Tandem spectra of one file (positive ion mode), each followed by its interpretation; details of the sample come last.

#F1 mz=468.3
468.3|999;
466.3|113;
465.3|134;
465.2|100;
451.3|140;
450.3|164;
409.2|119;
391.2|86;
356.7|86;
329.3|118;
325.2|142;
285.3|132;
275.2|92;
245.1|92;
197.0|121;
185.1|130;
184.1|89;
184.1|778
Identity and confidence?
Best ion formula, uncertain: C22H47NO7P+. RT 30.1 min.

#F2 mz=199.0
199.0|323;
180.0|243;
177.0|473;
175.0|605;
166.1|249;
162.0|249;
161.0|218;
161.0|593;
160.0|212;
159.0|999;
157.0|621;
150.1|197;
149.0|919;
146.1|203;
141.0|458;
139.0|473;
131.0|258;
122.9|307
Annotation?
Reads as inorganic or metal-containing ion. Estimated probability 0.65. RT 23.6 min.

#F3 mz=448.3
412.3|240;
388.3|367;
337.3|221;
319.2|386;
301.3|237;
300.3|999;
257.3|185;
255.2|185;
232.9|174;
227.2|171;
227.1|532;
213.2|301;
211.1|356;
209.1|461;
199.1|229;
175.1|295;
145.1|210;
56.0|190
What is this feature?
Best ion formula, uncertain: C26H42NO5+. This ion alone may not settle the call. RT 25.1 min.

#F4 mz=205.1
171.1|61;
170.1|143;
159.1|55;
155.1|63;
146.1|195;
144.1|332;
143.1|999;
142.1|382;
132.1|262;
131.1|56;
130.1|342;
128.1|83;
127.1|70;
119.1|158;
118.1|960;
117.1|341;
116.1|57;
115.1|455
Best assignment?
Ion C11H13N2O2+, likely [M+H]+ of C11H12N2O2; structure open. Likely class: Indoles and derivatives. Estimated probability 0.85. RT 17.6 min.
Candidates for C11H12N2O2 [M+H]+, with the chance of each: Tryptophan, NC(Cc1c[nH]c2ccccc12)C(=O)O 15%; something else 85%

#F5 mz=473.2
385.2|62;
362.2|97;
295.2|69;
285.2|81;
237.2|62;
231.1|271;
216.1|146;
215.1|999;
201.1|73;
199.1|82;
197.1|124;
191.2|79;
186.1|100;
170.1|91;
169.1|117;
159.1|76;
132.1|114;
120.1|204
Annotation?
Best ion formula, uncertain: C24H33N4O6+. The call may need more than this one scan. Estimated probability 0.55. RT 21.5 min.

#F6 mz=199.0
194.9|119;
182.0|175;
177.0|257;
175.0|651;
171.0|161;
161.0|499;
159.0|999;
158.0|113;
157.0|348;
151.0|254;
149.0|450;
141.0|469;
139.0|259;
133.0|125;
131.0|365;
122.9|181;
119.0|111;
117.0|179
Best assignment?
Reads as inorganic or metal-containing ion. Estimated probability 0.65. RT 26.1 min.

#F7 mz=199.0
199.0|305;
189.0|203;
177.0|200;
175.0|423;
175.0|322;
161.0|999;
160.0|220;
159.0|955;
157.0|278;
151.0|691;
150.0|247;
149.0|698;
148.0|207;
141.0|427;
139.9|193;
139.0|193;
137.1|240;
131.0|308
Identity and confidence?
Reads as inorganic or metal-containing ion. Estimated probability 0.65. RT 28.7 min.

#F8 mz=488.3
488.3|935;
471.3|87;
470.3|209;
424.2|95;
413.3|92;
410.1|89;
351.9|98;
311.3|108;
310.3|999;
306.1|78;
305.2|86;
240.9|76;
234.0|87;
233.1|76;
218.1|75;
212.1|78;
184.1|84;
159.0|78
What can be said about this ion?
[M+Na]+ of C26H43NO6; best candidate, uncertain: glycocholic acid, CC(CCC(=O)NCC(=O)O)C1CCC2C3C(O)CC4CC(O)CCC4(C)C3CC(O)C12C. Likely class: Steroids and steroid derivatives. This scan alone may not settle the call. Estimated probability 0.54. RT 25.7 min.
Candidates for C26H43NO6 [M+Na]+, with the chance of each: glycocholic acid, CC(CCC(=O)NCC(=O)O)C1CCC2C3C(O)CC4CC(O)CCC4(C)C3CC(O)C12C 54%; CC(CCC(=O)NCC(=O)O)C1CCC2C3(O)CCC4CC(O)CCC4(C)C3CC(O)C12C 3%; something else 43%

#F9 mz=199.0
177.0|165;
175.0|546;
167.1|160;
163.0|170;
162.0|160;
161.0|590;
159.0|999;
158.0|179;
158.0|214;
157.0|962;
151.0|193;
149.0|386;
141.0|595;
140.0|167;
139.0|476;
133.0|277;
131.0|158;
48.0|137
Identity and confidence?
Reads as inorganic or metal-containing ion. Estimated probability 0.65. RT 23.4 min.

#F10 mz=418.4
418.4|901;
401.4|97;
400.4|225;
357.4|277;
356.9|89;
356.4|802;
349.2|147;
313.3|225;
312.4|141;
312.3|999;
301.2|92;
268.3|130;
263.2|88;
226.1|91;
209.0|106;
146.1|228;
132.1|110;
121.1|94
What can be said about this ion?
[M+H]+ of C24H51NO4; a weak lead is CCCCCCCCCCCCCCCCN(CCOCCO)CCOCCO or something close to it. This scan alone may not settle the call. Estimated probability 0.53. RT 28.1 min.
Candidates for C24H51NO4 [M+H]+, with the chance of each: CCCCCCCCCCCCCCCCN(CCOCCO)CCOCCO 53%; something else 47%

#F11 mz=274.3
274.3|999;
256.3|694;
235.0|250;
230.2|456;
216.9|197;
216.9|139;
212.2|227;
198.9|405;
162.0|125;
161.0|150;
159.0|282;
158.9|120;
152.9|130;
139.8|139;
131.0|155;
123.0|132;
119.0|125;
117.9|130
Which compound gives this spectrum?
Best ion formula, uncertain: C16H36NO2+. This scan alone may not settle the call. RT 24.4 min.

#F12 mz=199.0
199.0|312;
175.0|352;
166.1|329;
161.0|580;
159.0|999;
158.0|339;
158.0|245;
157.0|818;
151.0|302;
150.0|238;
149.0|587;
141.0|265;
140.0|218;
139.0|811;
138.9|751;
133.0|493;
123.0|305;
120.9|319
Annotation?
Reads as inorganic or metal-containing ion. Estimated probability 0.65. RT 22.5 min.

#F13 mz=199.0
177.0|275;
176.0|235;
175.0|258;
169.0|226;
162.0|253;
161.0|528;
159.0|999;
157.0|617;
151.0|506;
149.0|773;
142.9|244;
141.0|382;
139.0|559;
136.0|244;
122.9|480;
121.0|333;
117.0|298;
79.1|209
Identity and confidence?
Reads as inorganic or metal-containing ion. Estimated probability 0.65. RT 27.5 min.

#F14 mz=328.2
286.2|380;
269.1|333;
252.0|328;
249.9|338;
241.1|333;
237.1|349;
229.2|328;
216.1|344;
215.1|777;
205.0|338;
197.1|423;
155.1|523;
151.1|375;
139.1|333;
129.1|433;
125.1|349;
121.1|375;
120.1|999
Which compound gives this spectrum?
Best ion formula, uncertain: C21H30NO2+. The call may need more than this one scan. RT 17.9 min.

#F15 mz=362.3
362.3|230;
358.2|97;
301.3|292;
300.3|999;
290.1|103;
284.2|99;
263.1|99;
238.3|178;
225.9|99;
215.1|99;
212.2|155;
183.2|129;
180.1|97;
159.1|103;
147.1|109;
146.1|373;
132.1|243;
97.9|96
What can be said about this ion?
Best ion formula, uncertain: C20H44NO4+. This scan alone may not settle the call. RT 25.1 min.

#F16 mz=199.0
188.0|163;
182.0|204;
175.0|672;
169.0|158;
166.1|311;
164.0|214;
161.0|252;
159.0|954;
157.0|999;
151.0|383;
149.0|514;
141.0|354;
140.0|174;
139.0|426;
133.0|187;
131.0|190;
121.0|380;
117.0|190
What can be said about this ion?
Reads as inorganic or metal-containing ion. Estimated probability 0.65. RT 23.5 min.

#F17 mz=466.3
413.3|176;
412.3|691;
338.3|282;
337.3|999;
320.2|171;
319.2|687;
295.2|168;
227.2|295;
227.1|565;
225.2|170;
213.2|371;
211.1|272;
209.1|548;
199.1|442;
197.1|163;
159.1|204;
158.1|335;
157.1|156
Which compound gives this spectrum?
[M+H]+ of C26H43NO6, probably glycocholic acid, CC(CCC(=O)NCC(=O)O)C1CCC2C3C(O)CC4CC(O)CCC4(C)C3CC(O)C12C. Likely class: Steroids and steroid derivatives. Estimated probability 0.88. RT 25.0 min.
Candidates for C26H43NO6 [M+H]+, with the chance of each: glycocholic acid, CC(CCC(=O)NCC(=O)O)C1CCC2C3C(O)CC4CC(O)CCC4(C)C3CC(O)C12C 88%; something else 12%

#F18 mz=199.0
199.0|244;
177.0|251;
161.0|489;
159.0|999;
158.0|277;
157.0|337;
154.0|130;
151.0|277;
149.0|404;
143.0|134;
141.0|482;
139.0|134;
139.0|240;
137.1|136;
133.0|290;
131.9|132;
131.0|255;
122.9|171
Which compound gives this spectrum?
Reads as inorganic or metal-containing ion. Estimated probability 0.65. RT 24.2 min.

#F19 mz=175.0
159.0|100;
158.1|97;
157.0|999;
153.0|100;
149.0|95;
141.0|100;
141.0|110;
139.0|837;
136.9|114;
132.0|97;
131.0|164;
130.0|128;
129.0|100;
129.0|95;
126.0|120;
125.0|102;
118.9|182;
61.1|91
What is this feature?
Reads as inorganic or metal-containing ion. Estimated probability 0.65. RT 15.4 min.

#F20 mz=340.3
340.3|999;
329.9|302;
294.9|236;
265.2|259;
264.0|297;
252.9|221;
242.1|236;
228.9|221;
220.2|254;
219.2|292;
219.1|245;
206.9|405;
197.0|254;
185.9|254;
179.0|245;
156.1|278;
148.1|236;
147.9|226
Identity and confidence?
Best ion formula, uncertain: C18H39NNaO3+. This ion alone may not settle the call. RT 24.6 min.

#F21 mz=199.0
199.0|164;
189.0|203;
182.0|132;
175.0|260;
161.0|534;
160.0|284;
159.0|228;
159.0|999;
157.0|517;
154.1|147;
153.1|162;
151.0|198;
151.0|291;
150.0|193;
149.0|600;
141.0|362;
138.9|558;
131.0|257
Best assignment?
Reads as inorganic or metal-containing ion. Estimated probability 0.65. RT 29.2 min.

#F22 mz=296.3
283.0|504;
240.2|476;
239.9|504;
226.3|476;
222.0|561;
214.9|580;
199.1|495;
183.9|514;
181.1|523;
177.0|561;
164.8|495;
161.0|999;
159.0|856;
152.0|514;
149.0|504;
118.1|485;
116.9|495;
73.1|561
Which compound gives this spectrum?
Best ion formula, uncertain: C16H35NNaO2+. This ion alone may not settle the call. RT 24.6 min.

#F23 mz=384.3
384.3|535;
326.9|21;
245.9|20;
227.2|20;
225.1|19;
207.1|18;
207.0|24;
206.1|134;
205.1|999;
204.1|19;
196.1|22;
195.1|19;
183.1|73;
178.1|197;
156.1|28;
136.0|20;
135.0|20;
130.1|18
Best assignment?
Composition C20H43NNaO4+; not identified further. This ion alone may not settle the call. RT 24.6 min.

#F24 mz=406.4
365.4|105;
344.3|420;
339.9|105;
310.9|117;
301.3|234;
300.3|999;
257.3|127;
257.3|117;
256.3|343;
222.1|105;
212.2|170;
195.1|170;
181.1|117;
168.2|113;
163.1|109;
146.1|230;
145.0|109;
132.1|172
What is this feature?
Best ion formula, uncertain: C22H48NO5+. This scan alone may not settle the call. RT 25.0 min.

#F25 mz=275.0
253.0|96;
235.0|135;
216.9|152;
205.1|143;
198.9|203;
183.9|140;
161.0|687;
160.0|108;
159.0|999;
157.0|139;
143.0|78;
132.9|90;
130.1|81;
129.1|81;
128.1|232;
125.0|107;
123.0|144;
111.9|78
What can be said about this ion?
Reads as inorganic or metal-containing ion. Estimated probability 0.65. RT 22.8 min.

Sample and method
Organism or sample type: Homo sapiens
Instrument: maXis
Study design: Sputum samples from cystic fibrosis patients were collected at a clinic and extracted with organic solvents. The study profiles metabolites in sputum by HPLC-MS, with extracted versus stored sample sets apparently compared.
Preparation in this study: Sputum collected in liquid nitrogen dewar; extracted with ethyl acetate and methanol; 1 hour HPLC run on maXis QTOF.
Clinical group: cystic fibrosis
Material: sputum
Method: maXis, HPLC 1 hour
Title: HPLC CF Sputa Ex v St May 2014 maxis
Accession: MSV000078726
